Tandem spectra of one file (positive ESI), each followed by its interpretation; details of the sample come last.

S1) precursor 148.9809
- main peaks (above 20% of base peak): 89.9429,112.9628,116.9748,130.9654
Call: Likely inorganic or metal-containing ion. Confidence 0.80. RT = 237 s

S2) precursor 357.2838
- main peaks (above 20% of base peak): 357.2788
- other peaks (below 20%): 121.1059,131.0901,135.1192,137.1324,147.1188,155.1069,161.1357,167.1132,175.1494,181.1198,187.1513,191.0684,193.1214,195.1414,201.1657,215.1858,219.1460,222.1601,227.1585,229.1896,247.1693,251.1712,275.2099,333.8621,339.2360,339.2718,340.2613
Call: Tentative composition C24H37O2+. RT = 318 s

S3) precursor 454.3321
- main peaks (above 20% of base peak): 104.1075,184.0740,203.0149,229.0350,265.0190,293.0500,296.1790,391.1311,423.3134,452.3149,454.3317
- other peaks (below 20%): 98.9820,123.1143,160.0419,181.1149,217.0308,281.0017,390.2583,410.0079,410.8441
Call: Formula candidates: C22H49NO6P+, score 0.17. By mass alone: 104.1075 C5H14NO+. Often a marker: 104.1075 (choline); isomers are possible. RT = 335 s

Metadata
Organism or sample type: Homo sapiens
Mass spectrometer: maXis
Study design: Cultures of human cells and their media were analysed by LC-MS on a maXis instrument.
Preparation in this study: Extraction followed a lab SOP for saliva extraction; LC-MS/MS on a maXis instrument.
Sample: material: cell culture; method: maXis
Dataset: Human cell cultures
Tags: cell cultures, media
Accession: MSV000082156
